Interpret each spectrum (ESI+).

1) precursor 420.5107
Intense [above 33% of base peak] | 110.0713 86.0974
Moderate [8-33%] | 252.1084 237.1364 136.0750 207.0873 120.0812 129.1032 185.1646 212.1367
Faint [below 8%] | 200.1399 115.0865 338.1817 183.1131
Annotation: By mass alone: 115.0865 C5H11N2O+, 110.0713 C5H8N3+. Possible markers: 110.0713 (histidine immonium). Retention 3.7 min.

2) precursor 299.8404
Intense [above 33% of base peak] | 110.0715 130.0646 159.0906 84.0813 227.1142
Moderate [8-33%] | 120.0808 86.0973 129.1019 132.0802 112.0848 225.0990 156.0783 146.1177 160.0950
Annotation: By mass alone: 86.0973 C5H12N+, 84.0813 C5H10N+. Possible markers: 86.0973 (leucine or isoleucine immonium), 84.0813 (lysine or pipecolate immonium). Retention 3.2 min.

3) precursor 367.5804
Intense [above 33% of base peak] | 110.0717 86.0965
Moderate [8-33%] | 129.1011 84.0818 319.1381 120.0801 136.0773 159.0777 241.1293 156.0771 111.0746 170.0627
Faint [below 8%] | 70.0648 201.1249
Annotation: By mass alone: 86.0965 C5H12N+, 70.0648 C4H8N+. Possible markers: 86.0965 (leucine or isoleucine immonium). Retention 3.1 min.

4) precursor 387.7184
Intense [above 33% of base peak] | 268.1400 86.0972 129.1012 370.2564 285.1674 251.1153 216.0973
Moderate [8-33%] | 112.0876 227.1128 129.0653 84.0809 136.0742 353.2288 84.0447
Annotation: By mass alone: 129.0653 C5H9N2O2+, 86.0972 C5H12N+, 84.0809 C5H10N+, 84.0447 C4H6NO+. Possible markers: 86.0972 (leucine or isoleucine immonium), 84.0809 (lysine or pipecolate immonium), 84.0447 (glutamate or glutamine fragment). Retention 2.5 min.

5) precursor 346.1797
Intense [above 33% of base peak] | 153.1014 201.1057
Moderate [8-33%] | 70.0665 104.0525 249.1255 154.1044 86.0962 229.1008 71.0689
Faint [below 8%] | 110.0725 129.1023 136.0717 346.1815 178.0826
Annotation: [M+H]+ of C15H27N3O4S; a weak lead is Pro-Met-Val, CSCCC(NC(=O)C1CCCN1)C(=O)NC(C(=O)O)C(C)C or something close to it. Likely class: Carboxylic acids and derivatives. Confidence 0.63. Retention 2.2 min.
Ranked candidates for C15H27N3O4S [M+H]+: 0.63 Pro-Met-Val, CSCCC(NC(=O)C1CCCN1)C(=O)NC(C(=O)O)C(C)C; 0.37 something else

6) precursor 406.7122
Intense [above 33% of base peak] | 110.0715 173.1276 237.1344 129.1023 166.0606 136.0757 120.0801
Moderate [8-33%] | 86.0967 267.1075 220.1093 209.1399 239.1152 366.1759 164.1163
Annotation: By mass alone: 136.0757 C8H10NO+, 86.0967 C5H12N+. Possible markers: 136.0757 (tyrosine immonium), 86.0967 (leucine or isoleucine immonium). Retention 2.8 min.

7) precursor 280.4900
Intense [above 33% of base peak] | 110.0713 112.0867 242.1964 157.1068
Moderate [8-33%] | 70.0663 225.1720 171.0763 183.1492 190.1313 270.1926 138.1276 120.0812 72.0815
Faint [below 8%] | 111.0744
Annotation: By mass alone: 72.0815 C4H10N+. Retention 3.1 min.

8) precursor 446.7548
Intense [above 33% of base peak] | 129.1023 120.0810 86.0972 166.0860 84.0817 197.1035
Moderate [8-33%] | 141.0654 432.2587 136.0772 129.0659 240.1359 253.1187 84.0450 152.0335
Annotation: By mass alone: 141.0654 C6H9N2O2+, 129.0659 C5H9N2O2+, 86.0972 C5H12N+, 84.0450 C4H6NO+. Possible markers: 84.0450 (glutamate or glutamine fragment). Retention 3.0 min.

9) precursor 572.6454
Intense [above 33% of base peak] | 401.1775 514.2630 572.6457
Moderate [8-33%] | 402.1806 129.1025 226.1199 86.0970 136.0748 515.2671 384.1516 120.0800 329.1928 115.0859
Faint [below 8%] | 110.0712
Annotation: By mass alone: 115.0859 C5H11N2O+, 110.0712 C5H8N3+, 86.0970 C5H12N+. Retention 3.1 min.

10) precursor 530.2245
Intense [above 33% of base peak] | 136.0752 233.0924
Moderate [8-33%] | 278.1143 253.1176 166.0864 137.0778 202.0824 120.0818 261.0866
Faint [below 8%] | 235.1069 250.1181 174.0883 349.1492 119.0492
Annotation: Fragments: 233.0924 C12H13N2O3+, 136.0752 C8H10NO+. C25H32N5O8+; most likely C25H31N5O8 as [M+H]+. No structure assigned. Confidence 0.78. Retention 2.6 min.
Ranked candidates for C25H31N5O8 [M+H]+: 0.06 NC(=O)CC(N)C(=O)NC(Cc1ccc(O)cc1)C(=O)NC(CO)C(=O)NC(Cc1ccccc1)C(=O)O (in silico); 0.05 NC(=O)CC(NC(=O)C(N)Cc1ccc(O)cc1)C(=O)NC(CO)C(=O)NC(Cc1ccccc1)C(=O)O (in silico); 0.89 something else

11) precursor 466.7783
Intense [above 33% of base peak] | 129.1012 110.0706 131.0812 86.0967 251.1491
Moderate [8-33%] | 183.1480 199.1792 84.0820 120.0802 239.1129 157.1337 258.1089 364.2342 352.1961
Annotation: By mass alone: 157.1337 C8H17N2O+, 131.0812 C5H11N2O2+, 110.0706 C5H8N3+, 86.0967 C5H12N+. Possible markers: 110.0706 (histidine immonium), 86.0967 (leucine or isoleucine immonium). Retention 3.5 min.

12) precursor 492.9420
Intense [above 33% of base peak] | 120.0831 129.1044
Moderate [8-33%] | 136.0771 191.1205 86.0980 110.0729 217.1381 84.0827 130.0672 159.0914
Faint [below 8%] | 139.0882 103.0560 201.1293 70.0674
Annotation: By mass alone: 159.0914 C10H11N2+. Retention 3.4 min.

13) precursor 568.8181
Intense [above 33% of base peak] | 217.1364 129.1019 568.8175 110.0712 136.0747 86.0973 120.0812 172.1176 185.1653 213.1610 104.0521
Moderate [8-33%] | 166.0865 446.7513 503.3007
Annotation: By mass alone: 110.0712 C5H8N3+. Possible markers: 110.0712 (histidine immonium). Retention 3.3 min.

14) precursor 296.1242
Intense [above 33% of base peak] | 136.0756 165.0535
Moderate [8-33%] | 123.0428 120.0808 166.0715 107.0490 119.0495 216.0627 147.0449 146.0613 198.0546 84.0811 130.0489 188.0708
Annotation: Fragments: 166.0715 C5H12NO5+, 136.0756 C8H10NO+, 107.0490 C7H7O+. [M+H]+ of C13H17N3O5; a weak lead is Asparaginyl-Tyrosine, NC(=O)CC(N)C(=O)NC(Cc1ccc(O)cc1)C(=O)O or something close to it. Likely class: Carboxylic acids and derivatives. Confidence 0.55. Retention 0.4 min.
Ranked candidates for C13H17N3O5 [M+H]+: 0.55 Asparaginyl-Tyrosine, NC(=O)CC(N)C(=O)NC(Cc1ccc(O)cc1)C(=O)O; 0.45 something else

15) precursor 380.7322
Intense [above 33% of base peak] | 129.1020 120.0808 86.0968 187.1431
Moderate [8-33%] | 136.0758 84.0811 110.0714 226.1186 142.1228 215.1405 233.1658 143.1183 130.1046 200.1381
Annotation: By mass alone: 143.1183 C7H15N2O+, 142.1228 C8H16NO+, 136.0758 C8H10NO+, 86.0968 C5H12N+, 84.0811 C5H10N+. Possible markers: 136.0758 (tyrosine immonium), 86.0968 (leucine or isoleucine immonium), 84.0811 (lysine or pipecolate immonium). Retention 2.7 min.

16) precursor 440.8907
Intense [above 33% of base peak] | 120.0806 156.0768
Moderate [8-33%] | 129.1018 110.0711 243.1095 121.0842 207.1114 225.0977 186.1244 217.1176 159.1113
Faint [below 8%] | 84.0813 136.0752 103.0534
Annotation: By mass alone: 110.0711 C5H8N3+, 103.0534 C8H7+, 84.0813 C5H10N+. Possible markers: 110.0711 (histidine immonium). Retention 2.7 min.

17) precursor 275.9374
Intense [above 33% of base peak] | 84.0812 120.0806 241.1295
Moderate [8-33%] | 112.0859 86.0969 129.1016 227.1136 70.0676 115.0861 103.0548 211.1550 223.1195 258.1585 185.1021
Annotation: Unassigned. Retention 3.0 min.

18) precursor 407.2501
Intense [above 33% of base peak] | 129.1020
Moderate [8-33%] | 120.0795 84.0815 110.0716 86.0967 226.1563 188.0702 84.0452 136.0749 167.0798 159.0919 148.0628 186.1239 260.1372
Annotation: By mass alone: 159.0919 C10H11N2+, 86.0967 C5H12N+, 84.0815 C5H10N+, 84.0452 C4H6NO+. Possible markers: 86.0967 (leucine or isoleucine immonium), 84.0815 (lysine or pipecolate immonium). Retention 3.1 min.

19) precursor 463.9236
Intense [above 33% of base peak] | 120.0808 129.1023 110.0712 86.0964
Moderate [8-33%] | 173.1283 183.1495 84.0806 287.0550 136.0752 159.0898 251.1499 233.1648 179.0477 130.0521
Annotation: By mass alone: 110.0712 C5H8N3+, 86.0964 C5H12N+, 84.0806 C5H10N+. Possible markers: 110.0712 (histidine immonium), 86.0964 (leucine or isoleucine immonium), 84.0806 (lysine or pipecolate immonium). Retention 3.6 min.

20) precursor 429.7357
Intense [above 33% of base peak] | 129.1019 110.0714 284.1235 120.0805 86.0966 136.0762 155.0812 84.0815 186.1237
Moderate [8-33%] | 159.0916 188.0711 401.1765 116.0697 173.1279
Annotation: By mass alone: 159.0916 C10H11N2+, 136.0762 C8H10NO+, 86.0966 C5H12N+, 84.0815 C5H10N+. Possible markers: 159.0916 (tryptophan immonium), 136.0762 (tyrosine immonium), 86.0966 (leucine or isoleucine immonium). Retention 3.1 min.

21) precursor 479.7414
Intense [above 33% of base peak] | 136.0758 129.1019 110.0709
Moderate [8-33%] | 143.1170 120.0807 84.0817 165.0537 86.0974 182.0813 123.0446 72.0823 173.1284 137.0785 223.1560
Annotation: By mass alone: 136.0758 C8H10NO+, 123.0446 C7H7O2+, 110.0709 C5H8N3+. Possible markers: 136.0758 (tyrosine immonium), 110.0709 (histidine immonium). Retention 3.1 min.

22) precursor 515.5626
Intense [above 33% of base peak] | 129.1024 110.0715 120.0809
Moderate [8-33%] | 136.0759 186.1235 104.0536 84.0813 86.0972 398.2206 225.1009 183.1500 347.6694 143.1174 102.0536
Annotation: By mass alone: 136.0759 C8H10NO+, 86.0972 C5H12N+, 84.0813 C5H10N+. Possible markers: 136.0759 (tyrosine immonium), 86.0972 (leucine or isoleucine immonium), 84.0813 (lysine or pipecolate immonium). Retention 3.3 min.

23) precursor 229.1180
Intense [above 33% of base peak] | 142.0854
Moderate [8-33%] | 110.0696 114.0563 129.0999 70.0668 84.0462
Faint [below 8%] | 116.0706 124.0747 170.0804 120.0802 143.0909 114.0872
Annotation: Best ion formula, uncertain: C10H17N2O4+. Possibly formed in the source. Confidence 0.80. Retention 0.4 min.

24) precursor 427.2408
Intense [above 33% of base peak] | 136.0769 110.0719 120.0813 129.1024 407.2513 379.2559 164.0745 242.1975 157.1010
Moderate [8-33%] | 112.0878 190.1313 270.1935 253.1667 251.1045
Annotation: By mass alone: 157.1010 C12H13+. Retention 3.3 min.

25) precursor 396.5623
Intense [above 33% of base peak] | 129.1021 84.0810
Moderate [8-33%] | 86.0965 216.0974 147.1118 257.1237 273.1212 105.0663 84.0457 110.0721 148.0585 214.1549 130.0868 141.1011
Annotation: By mass alone: 130.0868 C6H12NO2+, 86.0965 C5H12N+, 84.0810 C5H10N+. Possible markers: 86.0965 (leucine or isoleucine immonium), 84.0810 (lysine or pipecolate immonium). Retention 2.5 min.

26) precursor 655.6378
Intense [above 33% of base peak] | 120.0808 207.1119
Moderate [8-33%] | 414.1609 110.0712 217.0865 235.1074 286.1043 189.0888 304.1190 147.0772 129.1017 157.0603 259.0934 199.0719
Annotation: By mass alone: 157.0603 C6H9N2O3+, 110.0712 C5H8N3+. Possible markers: 110.0712 (histidine immonium). Ranked ion formulas (unconfirmed): C40H83N2O4+ 0.29. Retention 2.9 min.

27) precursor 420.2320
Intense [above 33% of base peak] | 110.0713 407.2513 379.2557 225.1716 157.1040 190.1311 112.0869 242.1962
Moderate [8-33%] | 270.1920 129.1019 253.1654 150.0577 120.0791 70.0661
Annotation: By mass alone: 112.0869 C5H10N3+. Retention 3.1 min.

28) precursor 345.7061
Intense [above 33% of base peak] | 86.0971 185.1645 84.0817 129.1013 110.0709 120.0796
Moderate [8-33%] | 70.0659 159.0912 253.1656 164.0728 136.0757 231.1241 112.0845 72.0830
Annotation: By mass alone: 136.0757 C8H10NO+, 110.0709 C5H8N3+, 86.0971 C5H12N+, 70.0659 C4H8N+. Possible markers: 136.0757 (tyrosine immonium), 110.0709 (histidine immonium), 86.0971 (leucine or isoleucine immonium). Retention 3.1 min.

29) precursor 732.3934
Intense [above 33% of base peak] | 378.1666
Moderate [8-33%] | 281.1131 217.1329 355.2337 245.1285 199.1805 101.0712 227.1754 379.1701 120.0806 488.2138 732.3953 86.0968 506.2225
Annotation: By mass alone: 101.0712 C4H9N2O+, 86.0968 C5H12N+. Retention 3.6 min.

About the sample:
Species: Mus musculus
Acquired on: impact
Preparation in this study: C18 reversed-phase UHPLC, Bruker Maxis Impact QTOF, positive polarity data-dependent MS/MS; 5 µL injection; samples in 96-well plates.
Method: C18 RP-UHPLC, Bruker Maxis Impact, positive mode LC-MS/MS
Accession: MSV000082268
